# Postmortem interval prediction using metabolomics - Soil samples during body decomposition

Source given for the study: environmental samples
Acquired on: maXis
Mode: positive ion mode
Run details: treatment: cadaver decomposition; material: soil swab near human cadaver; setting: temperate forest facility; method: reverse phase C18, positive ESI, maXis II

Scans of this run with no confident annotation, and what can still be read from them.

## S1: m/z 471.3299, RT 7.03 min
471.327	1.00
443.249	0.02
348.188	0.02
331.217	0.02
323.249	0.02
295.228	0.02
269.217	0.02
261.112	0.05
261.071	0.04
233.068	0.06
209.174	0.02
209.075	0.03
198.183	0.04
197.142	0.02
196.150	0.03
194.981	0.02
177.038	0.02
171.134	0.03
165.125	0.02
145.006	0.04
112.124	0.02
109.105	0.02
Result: Best ion formula, uncertain: C24H48NaO7+. Another ion of the same compound would help confirm this.

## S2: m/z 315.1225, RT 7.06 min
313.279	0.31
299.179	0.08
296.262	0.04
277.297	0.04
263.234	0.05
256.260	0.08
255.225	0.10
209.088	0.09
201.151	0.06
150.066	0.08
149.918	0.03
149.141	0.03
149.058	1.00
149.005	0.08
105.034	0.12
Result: Likely Diethylene glycol dibenzoate, O=C(OCCOCCOC(=O)c1ccccc1)c1ccccc1 (C18H18O5, [M+H]+). This scan alone may not settle the call.
Possible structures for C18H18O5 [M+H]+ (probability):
Diethylene glycol dibenzoate, O=C(OCCOCCOC(=O)c1ccccc1)c1ccccc1 87%
none of these 13%
Annotated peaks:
149.058 C9H9O2+ (piece *CCOC(=O)c1ccccc1)
105.034 C7H5O+ benzoyl

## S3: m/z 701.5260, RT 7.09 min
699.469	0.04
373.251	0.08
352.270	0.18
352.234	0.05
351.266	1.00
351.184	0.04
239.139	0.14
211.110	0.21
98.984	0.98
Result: Best ion formula, uncertain: C36H79O8P2+. Likely class: Organic phosphoric acids and derivatives.
Annotated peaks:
239.139 C10H24O4P+
98.984 H4O4P+

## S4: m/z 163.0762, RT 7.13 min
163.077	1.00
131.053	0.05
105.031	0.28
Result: The ion is C10H11O2+. This scan alone may not settle the call.

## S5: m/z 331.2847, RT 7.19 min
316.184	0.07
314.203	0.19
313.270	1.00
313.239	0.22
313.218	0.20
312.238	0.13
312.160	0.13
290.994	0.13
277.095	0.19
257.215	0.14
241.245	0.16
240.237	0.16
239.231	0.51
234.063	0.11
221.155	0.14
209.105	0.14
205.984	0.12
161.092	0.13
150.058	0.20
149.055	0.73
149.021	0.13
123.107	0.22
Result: A weak lead: MG 16:0, C19H38O4, [M+H]+. Much of the strong signal is not assigned to this ion.

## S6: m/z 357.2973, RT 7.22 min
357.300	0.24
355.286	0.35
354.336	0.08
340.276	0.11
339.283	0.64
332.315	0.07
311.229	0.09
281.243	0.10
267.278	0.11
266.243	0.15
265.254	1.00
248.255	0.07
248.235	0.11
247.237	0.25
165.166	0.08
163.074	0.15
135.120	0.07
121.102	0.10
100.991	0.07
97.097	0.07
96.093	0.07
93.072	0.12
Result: Likely formula C21H40O4 ([M+H]+, ion C21H41O4+).

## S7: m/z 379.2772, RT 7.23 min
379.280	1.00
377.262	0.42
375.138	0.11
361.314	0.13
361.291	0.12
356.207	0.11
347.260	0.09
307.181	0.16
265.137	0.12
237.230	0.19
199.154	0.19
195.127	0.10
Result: Best ion formula, uncertain: C21H40NaO4+. Another ion of the same compound would help confirm this. Much of the strong signal is not assigned to this ion.

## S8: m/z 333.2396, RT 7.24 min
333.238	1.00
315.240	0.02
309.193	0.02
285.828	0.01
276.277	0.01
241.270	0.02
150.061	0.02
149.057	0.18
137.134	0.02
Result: Best ion formula, uncertain: C21H33O3+. This scan alone may not settle the call.

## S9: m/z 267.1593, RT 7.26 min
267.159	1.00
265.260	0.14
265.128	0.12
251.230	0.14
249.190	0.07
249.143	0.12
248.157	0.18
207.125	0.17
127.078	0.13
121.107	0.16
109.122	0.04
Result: Best ion formula, uncertain: C15H23O4+. This scan alone may not settle the call.

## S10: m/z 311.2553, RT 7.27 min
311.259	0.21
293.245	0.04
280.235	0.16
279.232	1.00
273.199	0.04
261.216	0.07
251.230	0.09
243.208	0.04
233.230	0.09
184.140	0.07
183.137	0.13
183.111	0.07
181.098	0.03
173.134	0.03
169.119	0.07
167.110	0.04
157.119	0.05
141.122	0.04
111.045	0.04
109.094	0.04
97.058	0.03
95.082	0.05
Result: Best ion formula, uncertain: C19H35O3+.
Annotated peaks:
311.259 C19H35O3+ (precursor)
279.232 C18H31O2+ (loss of CH4O)
243.208 C18H27+ (loss of CH8O3)
183.137 C11H19O2+

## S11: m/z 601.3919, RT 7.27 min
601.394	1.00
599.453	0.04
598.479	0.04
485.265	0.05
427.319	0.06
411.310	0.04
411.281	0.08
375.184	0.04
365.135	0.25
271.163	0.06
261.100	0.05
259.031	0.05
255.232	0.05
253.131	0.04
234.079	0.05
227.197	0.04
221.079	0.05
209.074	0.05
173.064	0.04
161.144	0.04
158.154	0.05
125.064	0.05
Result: Best ion formula, uncertain: C30H58NaO10+. Another ion of the same compound would help confirm this.

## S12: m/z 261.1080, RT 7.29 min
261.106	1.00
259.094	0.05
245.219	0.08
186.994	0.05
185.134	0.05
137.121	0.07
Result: Best ion formula, uncertain: C13H18NaO4+. Another ion of the same compound would help confirm this.

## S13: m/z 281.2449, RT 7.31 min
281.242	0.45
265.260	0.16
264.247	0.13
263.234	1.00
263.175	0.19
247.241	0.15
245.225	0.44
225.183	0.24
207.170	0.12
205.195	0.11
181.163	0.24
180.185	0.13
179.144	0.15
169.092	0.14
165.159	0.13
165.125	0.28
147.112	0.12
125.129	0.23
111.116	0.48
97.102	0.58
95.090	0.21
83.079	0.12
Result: Best ion formula, uncertain: C18H33O2+.

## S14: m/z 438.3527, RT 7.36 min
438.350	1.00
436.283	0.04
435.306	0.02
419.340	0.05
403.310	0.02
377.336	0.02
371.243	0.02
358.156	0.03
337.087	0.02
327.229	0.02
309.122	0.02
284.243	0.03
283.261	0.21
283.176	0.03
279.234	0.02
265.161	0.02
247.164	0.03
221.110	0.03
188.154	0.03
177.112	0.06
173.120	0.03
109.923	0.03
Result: Tentative formulas, best first: C26H48NO4+ (47% of fragment height).

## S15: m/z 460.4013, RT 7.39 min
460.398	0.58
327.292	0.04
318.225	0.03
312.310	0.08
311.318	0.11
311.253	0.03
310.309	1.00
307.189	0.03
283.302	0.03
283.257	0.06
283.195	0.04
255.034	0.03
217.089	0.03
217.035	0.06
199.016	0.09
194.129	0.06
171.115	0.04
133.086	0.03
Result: Tentatively CCCCCCCCCCCCCCCCCC(=O)NCCOCCOCCOCCO or a related isomer (C26H53NO5, [M+H]+). Likely class: Carboxylic acids and derivatives.
Possible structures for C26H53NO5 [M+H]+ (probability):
CCCCCCCCCCCCCCCCCC(=O)NCCOCCOCCOCCO 54%
none of these 46%
Annotated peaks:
460.398 C26H54NO5+ (precursor)
310.309 C20H40NO+

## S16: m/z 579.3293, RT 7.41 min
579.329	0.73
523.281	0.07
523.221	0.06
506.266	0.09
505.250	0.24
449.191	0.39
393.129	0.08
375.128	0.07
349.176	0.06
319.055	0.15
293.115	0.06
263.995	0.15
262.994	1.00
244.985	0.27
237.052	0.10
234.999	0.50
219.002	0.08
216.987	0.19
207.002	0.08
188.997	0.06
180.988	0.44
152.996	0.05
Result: Likely formula C28H51O10P ([M+H]+, ion C28H52O10P+). This scan alone may not settle the call.
Possible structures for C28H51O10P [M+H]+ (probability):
CCCCOC(=O)CC(C(=O)OCCCC)P(=O)(OCCCC)C(CC(=O)OCCCC)C(=O)OCCCC (in silico) 13%
none of these 87%
Annotated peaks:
579.329 C28H52O10P+ (precursor)
505.250 C24H42O9P+ (loss of C4H10O)
449.191 C20H34O9P+
393.129 C16H26O9P+
349.176 C16H30O6P+
262.994 C8H8O8P+
244.985 C8H6O7P+
237.052 C8H14O6P+
234.999 C7H8O7P+
216.987 C7H6O6P+
180.988 C4H6O6P+
152.996 C3H6O5P+

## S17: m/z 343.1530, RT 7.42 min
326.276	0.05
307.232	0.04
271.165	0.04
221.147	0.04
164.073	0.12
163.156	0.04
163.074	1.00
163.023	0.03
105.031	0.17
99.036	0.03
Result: [M+H]+ of C20H22O5; probably Di(propylene glycol) dibenzoate, CC(COCC(C)OC(=O)c1ccccc1)OC(=O)c1ccccc1 or a near isomer. Likely class: Benzene and substituted derivatives. This scan alone may not settle the call.
Possible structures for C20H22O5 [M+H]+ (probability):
Di(propylene glycol) dibenzoate, CC(COCC(C)OC(=O)c1ccccc1)OC(=O)c1ccccc1 39%
2-(2-benzoyloxypropoxy)propyl benzoate, CC(COC(=O)c1ccccc1)OCC(C)OC(=O)c1ccccc1 9%
3-(3-benzoyloxypropoxy)propyl benzoate, O=C(OCCCOCCCOC(=O)c1ccccc1)c1ccccc1 8%
2-(1-benzoyloxypropan-2-yloxy)propyl benzoate, CC(COC(=O)c1ccccc1)OC(C)COC(=O)c1ccccc1 7%
none of these 37%
Annotated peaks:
163.074 C10H11O2+

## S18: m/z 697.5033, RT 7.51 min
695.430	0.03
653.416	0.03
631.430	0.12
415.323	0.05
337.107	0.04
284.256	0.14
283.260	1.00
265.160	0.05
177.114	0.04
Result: Tentatively CCCCCCCCCCCCCCCC(=O)OCCOCCOCCOCCOCCOCCOCCOCCOCCOCCO or a related isomer (C36H72O12, [M+H]+). This scan alone may not settle the call.
Possible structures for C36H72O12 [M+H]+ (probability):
CCCCCCCCCCCCCCCC(=O)OCCOCCOCCOCCOCCOCCOCCOCCOCCOCCO 57%
none of these 43%
Annotated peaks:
283.260 C18H35O2+
265.160 C19H21O+

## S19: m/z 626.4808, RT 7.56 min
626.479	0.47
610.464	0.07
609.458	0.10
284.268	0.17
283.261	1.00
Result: [M+NH4]+ of C32H64O10; probably CCCCCCCCCCCCCCCC(=O)OCCOCCOCCOCCOCCOCCOCCOCCO or a near isomer.
Possible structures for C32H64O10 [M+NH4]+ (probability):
CCCCCCCCCCCCCCCC(=O)OCCOCCOCCOCCOCCOCCOCCOCCO 73%
none of these 27%
Annotated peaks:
626.479 C32H68NO10+ (precursor)
609.458 C32H65O10+ (loss of NH3)
283.261 C18H35O2+

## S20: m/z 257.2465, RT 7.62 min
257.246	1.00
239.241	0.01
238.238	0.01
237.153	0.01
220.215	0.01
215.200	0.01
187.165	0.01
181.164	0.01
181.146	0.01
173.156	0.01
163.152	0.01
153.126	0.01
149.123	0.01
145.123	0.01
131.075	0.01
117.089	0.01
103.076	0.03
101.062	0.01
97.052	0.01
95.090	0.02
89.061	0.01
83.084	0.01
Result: Likely formula C16H32O2 ([M+H]+, ion C16H33O2+).

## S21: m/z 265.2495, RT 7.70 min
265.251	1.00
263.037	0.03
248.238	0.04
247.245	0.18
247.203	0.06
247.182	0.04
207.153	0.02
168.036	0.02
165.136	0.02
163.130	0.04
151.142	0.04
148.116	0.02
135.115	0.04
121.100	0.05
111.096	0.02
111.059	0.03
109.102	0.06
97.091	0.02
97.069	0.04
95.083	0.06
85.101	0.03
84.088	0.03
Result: The ion is C18H33O+. This scan alone may not settle the call.

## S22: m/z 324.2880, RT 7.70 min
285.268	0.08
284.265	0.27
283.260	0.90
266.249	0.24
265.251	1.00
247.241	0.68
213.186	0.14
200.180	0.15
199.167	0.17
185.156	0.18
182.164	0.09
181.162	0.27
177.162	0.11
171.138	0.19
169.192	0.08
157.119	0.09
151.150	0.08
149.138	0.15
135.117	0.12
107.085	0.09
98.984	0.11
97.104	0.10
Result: Best ion formula, uncertain: C20H38NO2+.
Annotated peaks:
283.260 C18H35O2+ (loss of C2H3N)
266.249 C17H32NO+ (loss of C3H6O)
265.251 C18H33O+ (loss of C2H5NO)
247.241 C18H31+ (loss of C2H7NO2)
213.186 C13H25O2+
199.167 C12H23O2+
177.162 C13H21+
171.138 C10H19O2+
151.150 C11H19+
135.117 C10H15+
107.085 C8H11+
